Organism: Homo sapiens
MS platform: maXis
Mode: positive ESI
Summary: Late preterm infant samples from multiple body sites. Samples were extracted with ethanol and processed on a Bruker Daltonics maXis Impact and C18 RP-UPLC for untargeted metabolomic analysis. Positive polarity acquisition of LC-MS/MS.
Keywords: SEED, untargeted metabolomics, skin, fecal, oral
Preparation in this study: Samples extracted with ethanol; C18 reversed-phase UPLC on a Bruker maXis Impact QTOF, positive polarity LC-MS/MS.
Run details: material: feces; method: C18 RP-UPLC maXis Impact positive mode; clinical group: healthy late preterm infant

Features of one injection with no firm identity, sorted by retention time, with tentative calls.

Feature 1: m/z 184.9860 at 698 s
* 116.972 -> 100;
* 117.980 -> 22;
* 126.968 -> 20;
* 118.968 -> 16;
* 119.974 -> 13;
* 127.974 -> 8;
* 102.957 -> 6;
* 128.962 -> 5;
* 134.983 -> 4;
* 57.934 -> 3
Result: Reads as inorganic or metal-containing ion.

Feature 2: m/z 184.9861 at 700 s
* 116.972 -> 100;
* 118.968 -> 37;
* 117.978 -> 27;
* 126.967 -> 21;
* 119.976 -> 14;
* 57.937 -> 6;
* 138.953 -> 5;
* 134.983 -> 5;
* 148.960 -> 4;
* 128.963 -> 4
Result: Reads as inorganic or metal-containing ion.

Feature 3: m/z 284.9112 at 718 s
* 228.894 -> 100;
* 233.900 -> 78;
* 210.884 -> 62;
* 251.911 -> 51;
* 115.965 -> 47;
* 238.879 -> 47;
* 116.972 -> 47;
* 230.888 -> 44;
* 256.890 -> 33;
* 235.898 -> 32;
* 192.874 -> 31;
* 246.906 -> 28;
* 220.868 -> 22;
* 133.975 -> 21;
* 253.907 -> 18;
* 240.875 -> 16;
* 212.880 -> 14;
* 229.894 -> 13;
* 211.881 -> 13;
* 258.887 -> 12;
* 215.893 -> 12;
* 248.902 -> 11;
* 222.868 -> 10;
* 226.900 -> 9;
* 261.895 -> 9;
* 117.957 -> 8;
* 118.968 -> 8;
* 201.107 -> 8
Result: Reads as inorganic or metal-containing ion.

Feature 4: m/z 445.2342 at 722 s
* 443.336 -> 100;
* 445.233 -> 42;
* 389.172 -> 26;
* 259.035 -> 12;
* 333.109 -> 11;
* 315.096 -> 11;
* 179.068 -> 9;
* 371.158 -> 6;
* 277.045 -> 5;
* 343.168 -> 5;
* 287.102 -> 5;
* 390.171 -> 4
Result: Best ion formula, uncertain: C20H39NaO7P+.

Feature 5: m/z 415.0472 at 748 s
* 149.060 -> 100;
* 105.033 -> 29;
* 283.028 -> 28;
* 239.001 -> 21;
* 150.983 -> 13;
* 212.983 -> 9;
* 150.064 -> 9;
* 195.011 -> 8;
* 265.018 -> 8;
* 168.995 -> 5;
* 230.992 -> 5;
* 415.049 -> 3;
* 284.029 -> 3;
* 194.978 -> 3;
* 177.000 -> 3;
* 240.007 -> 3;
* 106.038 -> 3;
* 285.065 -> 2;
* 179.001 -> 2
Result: Formula candidates: C15H15N2O10S+ 0.10.

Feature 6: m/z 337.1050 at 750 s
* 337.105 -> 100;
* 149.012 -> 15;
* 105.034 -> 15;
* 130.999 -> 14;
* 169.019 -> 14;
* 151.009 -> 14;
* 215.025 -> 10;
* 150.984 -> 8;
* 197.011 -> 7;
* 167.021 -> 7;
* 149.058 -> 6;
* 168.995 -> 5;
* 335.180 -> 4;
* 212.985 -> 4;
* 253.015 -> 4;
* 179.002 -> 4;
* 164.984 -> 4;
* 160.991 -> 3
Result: Reads as metal adduct ion.
